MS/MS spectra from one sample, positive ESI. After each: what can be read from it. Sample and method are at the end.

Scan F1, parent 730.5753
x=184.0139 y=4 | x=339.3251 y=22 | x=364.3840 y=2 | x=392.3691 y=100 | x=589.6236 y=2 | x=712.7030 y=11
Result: Ion formula C41H81NO7P+; adduct and structure open. A better scan would help confirm this. Some main peaks are unassigned, so the spectrum may be mixed. RT 3781 s.

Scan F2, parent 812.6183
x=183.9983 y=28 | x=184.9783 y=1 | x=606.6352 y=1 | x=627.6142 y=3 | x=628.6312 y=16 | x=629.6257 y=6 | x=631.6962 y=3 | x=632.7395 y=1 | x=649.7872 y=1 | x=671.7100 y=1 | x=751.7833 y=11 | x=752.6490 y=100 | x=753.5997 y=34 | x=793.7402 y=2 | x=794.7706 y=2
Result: Best ion formula, uncertain: C46H87NO8P+. A better scan would help confirm this. Some main peaks are unassigned, so the spectrum may be mixed. RT 3783 s.

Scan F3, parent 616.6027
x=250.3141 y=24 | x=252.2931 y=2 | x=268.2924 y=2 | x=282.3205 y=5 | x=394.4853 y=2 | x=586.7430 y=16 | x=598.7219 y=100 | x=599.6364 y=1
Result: Ion formula C41H78NO2+; adduct and structure open. A better scan would help confirm this. Some main peaks are unassigned, so the spectrum may be mixed. RT 3784 s.

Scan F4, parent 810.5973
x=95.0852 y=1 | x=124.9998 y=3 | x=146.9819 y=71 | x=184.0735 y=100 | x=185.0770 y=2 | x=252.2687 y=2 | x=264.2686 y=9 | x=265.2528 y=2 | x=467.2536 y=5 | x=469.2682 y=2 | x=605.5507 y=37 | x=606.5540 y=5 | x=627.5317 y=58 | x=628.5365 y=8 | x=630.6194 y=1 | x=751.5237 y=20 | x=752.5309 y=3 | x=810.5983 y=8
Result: Ion formula C44H86NNaO8P+; adduct and structure open. A better scan would help confirm this. Estimated probability 0.93. RT 3789 s.

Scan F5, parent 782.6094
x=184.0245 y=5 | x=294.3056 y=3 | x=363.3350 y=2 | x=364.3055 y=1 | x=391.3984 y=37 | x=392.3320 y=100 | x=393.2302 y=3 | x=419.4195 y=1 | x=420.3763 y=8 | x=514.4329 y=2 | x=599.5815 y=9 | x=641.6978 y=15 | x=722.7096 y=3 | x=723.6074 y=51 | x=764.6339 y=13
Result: Ion formula C45H85NO7P+; adduct and structure open. Likely class: Glycerophospholipids. A better scan would help confirm this. Estimated probability 0.93. RT 3803 s.

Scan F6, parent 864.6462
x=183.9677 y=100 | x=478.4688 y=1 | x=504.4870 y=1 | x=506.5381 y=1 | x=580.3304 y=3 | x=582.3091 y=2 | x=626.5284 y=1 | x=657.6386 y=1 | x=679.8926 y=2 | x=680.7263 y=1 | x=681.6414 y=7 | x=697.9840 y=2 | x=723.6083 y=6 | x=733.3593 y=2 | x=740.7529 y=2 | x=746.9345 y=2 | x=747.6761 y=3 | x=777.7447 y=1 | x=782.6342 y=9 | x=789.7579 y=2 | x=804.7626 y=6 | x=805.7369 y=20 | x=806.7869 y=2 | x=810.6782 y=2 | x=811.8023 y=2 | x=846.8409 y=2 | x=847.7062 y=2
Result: Best ion formula, uncertain: C50H91NO8P+. A better scan would help confirm this. Some main peaks are unassigned, so the spectrum may be mixed. RT 3811 s.

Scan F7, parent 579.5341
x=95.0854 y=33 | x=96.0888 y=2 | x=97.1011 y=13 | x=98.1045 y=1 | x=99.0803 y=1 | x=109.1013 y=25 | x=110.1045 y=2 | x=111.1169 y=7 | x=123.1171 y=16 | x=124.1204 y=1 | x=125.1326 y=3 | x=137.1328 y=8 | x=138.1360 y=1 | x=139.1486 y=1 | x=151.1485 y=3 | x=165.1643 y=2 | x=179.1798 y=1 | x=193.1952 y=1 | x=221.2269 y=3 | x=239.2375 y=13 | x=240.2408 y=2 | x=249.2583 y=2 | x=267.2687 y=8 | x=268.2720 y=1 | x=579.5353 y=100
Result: Best ion formula, uncertain: C37H71O4+. RT 3815 s.

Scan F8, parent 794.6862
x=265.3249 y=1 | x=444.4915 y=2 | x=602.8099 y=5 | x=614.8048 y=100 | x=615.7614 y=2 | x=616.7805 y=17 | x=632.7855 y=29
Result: Ion formula C48H92NO7+; adduct and structure open. A better scan would help confirm this. Some main peaks are unassigned, so the spectrum may be mixed. RT 3820 s.

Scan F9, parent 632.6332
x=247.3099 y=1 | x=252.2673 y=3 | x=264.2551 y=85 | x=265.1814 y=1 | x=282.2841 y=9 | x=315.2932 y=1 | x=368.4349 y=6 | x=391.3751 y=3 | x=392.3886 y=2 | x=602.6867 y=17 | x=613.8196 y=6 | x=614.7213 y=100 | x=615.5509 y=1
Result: Ion formula C42H82NO2+; adduct and structure open. A better scan would help confirm this. Some main peaks are unassigned, so the spectrum may be mixed. RT 3821 s.

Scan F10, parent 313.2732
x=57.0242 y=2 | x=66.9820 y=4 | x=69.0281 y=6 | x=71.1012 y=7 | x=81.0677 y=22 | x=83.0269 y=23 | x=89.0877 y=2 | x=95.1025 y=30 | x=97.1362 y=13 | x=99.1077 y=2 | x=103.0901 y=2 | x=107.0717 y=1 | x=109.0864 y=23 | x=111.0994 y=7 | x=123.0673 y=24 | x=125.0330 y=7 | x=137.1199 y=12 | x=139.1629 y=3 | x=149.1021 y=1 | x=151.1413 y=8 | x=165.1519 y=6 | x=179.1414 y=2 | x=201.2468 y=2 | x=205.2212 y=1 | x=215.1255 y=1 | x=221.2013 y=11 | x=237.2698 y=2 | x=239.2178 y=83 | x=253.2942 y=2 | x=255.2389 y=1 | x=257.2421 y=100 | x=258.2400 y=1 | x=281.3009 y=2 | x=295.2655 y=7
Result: Ion formula C19H37O3+; adduct and structure open. A better scan would help confirm this. Some main peaks are unassigned, so the spectrum may be mixed. RT 3823 s.

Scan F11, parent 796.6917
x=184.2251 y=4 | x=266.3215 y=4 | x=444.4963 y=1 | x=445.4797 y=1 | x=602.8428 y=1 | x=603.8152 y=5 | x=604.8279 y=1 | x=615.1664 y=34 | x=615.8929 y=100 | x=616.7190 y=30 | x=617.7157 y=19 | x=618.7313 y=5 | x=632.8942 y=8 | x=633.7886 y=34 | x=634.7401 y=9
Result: Best ion formula, uncertain: C48H92NO7+. What was isolated is the M+2 isotope of that ion. RT 3826 s.

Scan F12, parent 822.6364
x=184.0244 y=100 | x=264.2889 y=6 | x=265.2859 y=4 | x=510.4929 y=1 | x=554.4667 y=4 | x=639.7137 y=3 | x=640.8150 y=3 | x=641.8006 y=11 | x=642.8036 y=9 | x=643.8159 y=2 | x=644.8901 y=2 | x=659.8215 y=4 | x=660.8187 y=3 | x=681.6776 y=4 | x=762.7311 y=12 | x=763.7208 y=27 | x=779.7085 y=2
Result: Best ion formula, uncertain: C48H89NO7P+. RT 3833 s.

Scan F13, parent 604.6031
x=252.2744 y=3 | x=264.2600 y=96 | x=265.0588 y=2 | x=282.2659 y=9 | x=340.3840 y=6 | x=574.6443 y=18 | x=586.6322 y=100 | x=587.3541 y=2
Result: Ion formula C40H78NO2+; adduct and structure open. A better scan would help confirm this. Some main peaks are unassigned, so the spectrum may be mixed. RT 3843 s.

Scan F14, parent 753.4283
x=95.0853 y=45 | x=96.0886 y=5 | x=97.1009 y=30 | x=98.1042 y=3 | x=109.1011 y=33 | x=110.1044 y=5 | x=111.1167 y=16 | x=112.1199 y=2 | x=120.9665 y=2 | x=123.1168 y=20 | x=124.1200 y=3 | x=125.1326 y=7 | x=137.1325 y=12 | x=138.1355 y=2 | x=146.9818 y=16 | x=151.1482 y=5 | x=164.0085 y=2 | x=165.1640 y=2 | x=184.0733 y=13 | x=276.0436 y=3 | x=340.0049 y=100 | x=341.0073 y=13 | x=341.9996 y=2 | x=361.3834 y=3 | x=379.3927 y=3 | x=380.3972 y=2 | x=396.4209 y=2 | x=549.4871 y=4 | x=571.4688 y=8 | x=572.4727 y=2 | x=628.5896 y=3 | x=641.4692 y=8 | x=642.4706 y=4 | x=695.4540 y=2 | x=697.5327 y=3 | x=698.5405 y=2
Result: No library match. Formula: undetermined. Fragments with one fitting formula: 123.1168 C9H15+, 111.1167 C8H15+, 109.1011 C8H13+, 97.1009 C7H13+, 95.0853 C7H11+. RT 3864 s.

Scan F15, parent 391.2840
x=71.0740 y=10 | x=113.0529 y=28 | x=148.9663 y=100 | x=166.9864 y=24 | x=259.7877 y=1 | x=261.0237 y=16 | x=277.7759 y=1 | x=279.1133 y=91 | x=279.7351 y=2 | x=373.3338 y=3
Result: Best ion formula, uncertain: C24H39O4+. A better scan would help confirm this. Some main peaks are unassigned, so the spectrum may be mixed. RT 3879 s.

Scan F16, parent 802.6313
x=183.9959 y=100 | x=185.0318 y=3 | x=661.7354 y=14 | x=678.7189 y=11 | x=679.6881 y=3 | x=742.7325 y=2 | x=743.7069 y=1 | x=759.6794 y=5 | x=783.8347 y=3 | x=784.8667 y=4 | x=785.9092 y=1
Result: Best ion formula, uncertain: C45H89NO8P+. A better scan would help confirm this. RT 3882 s.

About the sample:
Source: Homo sapiens
Mass spectrometer: LTQ Orbitrap Velos
Study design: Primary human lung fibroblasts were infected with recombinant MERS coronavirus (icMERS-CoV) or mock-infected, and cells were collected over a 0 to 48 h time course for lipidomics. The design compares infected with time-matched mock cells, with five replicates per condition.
Run details: method: lipidomics LC-MS/MS, positive mode, HSS T3, LTQ Orbitrap Velos; material: primary lung fibroblasts; treatment: icMERS-CoV infection; time: 12 h
Study: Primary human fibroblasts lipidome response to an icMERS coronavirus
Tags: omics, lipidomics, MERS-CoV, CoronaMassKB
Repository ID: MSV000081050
